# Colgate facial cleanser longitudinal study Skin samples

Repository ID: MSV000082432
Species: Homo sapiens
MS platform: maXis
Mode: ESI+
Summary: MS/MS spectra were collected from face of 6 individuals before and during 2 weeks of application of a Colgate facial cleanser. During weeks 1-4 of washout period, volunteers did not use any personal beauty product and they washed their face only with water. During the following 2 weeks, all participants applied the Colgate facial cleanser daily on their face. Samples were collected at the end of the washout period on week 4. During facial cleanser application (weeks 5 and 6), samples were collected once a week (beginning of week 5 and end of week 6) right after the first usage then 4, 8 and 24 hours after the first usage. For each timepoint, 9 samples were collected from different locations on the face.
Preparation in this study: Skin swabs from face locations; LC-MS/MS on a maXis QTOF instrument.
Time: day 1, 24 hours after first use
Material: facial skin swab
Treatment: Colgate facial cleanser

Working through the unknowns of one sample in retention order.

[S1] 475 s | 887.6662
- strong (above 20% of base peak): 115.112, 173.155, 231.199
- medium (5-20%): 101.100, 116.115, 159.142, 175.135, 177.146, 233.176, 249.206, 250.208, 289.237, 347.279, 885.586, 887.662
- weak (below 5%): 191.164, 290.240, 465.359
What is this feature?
Ion formula probably C46H95O15+. Likely class: Organooxygen compounds.
Structure candidates for C46H94O15 [M+H]+, most likely first: CCCCOCC(C)OCC(C)OCC(C)OCC(C)OCC(C)OCC(C)OCC(C)OCC(C)OCC(C)OCC(C)OCC(C)OCC(C)OCC(C)OCC(C)O, p=37%; CCCCOC(C)COC(C)COC(C)COC(C)COC(C)COC(C)COC(C)COC(C)COC(C)COC(C)COC(C)COC(C)COC(C)COC(C)CO, p=14%; not listed, p=49%
Fragment ions: 115.112 C7H15O+; 173.155 C10H21O2+; 191.164 C10H23O3+; 233.176 C12H25O4+; 249.206 C13H29O4+; 289.237 C16H33O4+; 347.279 C19H39O5+; 465.359 C28H49O5+; 887.662 C46H95O15+ precursor

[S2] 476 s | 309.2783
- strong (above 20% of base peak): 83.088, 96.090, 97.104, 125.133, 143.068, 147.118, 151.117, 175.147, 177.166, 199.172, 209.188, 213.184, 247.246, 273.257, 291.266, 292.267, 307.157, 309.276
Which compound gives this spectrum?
A weak lead: FA 20:2, C20H36O2, [M+H]+.

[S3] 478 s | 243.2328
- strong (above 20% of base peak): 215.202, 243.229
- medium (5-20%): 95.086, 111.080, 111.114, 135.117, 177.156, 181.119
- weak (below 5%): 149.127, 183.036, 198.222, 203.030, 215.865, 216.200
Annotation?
Mass differences fit C2H4 to 215.202. Ranked ion formulas (unconfirmed): C15H31O2+ (score 0.22, explains 31%).

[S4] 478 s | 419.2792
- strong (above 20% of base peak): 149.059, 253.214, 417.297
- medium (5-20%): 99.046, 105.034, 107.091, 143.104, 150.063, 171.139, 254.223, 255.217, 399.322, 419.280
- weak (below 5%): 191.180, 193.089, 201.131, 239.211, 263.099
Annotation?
Ion formula probably C25H39O5+. A better scan would help confirm this.
Fragment ions: 105.034 C7H5O+; 149.059 C9H9O2+; 171.139 C10H19O2+; 191.180 C14H23+; 253.214 C16H29O2+; 419.280 C25H39O5+ precursor

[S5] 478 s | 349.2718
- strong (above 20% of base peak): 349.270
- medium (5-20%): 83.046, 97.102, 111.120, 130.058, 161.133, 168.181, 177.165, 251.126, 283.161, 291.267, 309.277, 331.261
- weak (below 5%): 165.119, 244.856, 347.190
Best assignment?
Mass differences fit H2O to 331.261. Ranked ion formulas (unconfirmed): C22H37O3+ (score 0.90, explains 46%). Under C22H37O3+: assigned ions: 331.261 C22H35O2+, 291.267 C20H35O+, 177.165 C13H21+, 161.133 C12H17+, 97.102 C7H13+.

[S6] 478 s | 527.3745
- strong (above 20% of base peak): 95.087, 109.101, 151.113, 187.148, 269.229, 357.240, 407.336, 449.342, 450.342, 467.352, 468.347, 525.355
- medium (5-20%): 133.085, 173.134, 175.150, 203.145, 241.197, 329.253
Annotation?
Ion formula probably C33H51O5+.

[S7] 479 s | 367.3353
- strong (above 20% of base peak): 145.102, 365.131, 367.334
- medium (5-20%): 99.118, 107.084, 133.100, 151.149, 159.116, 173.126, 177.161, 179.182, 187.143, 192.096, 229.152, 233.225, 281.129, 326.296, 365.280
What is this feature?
Ion formula probably C27H43+. A better scan would help confirm this.

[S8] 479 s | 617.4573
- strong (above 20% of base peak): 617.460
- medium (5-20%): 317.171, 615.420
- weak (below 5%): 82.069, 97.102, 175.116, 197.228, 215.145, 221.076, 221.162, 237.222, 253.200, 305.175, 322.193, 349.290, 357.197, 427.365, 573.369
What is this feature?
Fragments with one fitting formula: 97.102 C7H13+.

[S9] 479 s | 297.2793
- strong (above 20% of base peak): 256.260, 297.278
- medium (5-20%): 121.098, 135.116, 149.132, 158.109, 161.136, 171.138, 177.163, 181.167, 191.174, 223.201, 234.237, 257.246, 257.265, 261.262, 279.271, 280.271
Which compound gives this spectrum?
The ion is C19H37O2+. A better scan would help confirm this. Much of the strong signal is not assigned to this ion.

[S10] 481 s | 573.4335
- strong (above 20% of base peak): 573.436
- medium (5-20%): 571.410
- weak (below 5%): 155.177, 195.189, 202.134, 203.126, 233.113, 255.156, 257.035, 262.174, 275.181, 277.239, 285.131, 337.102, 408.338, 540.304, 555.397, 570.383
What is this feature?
Ion formula probably C30H62NaO8+. Another ion of the same compound would help confirm this.

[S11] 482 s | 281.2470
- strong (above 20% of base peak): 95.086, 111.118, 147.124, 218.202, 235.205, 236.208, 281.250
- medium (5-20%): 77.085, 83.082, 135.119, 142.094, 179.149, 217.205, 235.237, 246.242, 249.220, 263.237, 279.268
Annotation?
Mass differences fit H2O to 263.237, CH4O to 249.220, C2H6O to 235.205. Fragments with one fitting formula: 95.086 C7H11+.

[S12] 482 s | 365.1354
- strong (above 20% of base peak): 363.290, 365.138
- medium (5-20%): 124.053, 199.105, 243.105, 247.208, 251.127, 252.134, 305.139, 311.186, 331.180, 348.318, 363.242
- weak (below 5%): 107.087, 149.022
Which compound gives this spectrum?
Ion formula probably C20H22NaO5+. A better scan would help confirm this.

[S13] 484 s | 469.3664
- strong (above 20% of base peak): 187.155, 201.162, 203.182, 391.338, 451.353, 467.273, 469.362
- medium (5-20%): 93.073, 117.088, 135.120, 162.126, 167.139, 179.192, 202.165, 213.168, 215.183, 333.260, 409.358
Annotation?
Ion formula probably C31H49O3+. Much of the strong signal is not assigned to this ion.

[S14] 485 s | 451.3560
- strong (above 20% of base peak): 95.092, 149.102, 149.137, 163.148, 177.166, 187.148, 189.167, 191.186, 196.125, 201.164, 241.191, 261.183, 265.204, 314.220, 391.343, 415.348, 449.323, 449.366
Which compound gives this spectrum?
Fragments with one fitting formula: 163.148 C12H19+.

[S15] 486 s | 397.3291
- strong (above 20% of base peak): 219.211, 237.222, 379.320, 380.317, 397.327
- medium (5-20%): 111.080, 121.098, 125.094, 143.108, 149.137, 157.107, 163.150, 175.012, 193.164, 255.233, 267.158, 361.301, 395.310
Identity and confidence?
Ion formula probably C24H45O4+.
Fragment ions: 111.080 C7H11O+; 219.211 C16H27+; 237.222 C16H29O+; 255.233 C16H31O2+; 379.320 C24H43O3+; 397.327 C24H45O4+ precursor

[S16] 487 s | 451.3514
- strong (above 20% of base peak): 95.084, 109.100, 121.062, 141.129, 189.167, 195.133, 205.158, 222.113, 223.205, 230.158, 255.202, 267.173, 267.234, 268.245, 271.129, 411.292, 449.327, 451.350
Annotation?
Ion formula probably C26H47N2O4+. This spectrum alone may not be enough to confirm it.

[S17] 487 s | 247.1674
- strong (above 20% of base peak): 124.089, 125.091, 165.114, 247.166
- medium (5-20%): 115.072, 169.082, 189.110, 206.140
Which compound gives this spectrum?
The ion is C12H19N6+. A better scan would help confirm this.

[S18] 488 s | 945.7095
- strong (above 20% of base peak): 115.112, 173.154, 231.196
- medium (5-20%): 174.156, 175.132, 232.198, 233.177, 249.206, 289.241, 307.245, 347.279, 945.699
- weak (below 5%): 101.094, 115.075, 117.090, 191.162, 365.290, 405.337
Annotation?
Ion formula probably C49H101O16+. Likely class: Organooxygen compounds.
Structure candidates for C49H100O16 [M+H]+, most likely first: CCCCOC(C)COC(C)COC(C)COC(C)COC(C)COC(C)COC(C)COC(C)COC(C)COC(C)COC(C)COC(C)COC(C)COC(C)COC(C)CO, p=11%; CCCCOCC(C)OCC(C)OCC(C)OCC(C)OCC(C)OCC(C)OCC(C)OCC(C)OCC(C)OCC(C)OCC(C)OCC(C)OCC(C)OCC(C)OCC(C)O (in silico), p=7%; CC(C)COC(C)COC(C)COC(C)COC(C)COC(C)COC(C)COC(C)COC(C)COC(C)COC(C)COC(C)COC(C)COC(C)COC(C)COC(C)CO, p=6%; not listed, p=76%
Fragment ions: 115.112 C7H15O+; 117.090 C6H13O2+; 173.154 C10H21O2+; 175.132 C9H19O3+; 191.162 C10H23O3+; 231.196 C13H27O3+; 249.206 C13H29O4+; 307.245 C16H35O5+; 347.279 C19H39O5+; 365.290 C19H41O6+; 405.337 C26H45O3+; 945.699 C49H101O16+ precursor

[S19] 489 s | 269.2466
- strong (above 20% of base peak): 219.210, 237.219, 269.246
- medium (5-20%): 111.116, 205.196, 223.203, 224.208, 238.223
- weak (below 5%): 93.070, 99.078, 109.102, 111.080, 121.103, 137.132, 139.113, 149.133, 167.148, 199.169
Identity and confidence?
The ion is C17H33O2+.
Fragment ions: 93.070 C7H9+; 109.102 C8H13+; 111.080 C7H11O+; 111.116 C8H15+; 137.132 C10H17+; 199.169 C12H23O2+; 205.196 C15H25+; 219.210 C16H27+; 237.219 C16H29O+; 269.246 C17H33O2+ precursor

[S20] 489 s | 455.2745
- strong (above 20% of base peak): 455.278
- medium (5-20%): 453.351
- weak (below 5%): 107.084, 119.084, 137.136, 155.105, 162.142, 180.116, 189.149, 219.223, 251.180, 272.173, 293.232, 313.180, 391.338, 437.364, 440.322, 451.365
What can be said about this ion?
Ion formula probably C26H40NaO5+. Another ion of the same compound would help confirm this.

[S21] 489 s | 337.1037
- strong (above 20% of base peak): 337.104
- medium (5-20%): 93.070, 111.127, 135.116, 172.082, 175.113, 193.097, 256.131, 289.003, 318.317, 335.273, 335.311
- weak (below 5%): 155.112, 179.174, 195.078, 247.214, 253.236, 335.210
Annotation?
Ion formula probably C18H18NaO5+.

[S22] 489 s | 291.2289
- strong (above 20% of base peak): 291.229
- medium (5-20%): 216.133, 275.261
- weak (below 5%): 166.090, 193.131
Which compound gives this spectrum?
The ion is C17H32NaO2+. Another ion of the same compound would help confirm this.

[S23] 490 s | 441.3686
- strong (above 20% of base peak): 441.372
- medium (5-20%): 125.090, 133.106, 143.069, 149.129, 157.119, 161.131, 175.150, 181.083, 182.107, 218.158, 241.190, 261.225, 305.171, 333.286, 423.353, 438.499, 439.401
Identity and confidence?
Ion formula probably C30H49O2+. A better scan would help confirm this.

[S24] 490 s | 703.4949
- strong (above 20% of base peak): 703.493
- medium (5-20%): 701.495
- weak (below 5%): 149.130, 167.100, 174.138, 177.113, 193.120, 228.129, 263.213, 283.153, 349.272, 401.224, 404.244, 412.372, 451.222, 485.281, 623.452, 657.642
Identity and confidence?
Ion formula probably C36H72NaO11+. Another ion of the same compound would help confirm this.

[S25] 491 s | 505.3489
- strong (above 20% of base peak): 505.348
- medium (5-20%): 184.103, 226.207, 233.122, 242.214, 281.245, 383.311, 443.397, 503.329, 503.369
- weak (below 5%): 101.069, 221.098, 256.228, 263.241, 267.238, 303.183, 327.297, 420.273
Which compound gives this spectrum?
Ion formula probably C30H49O6+. A better scan would help confirm this.
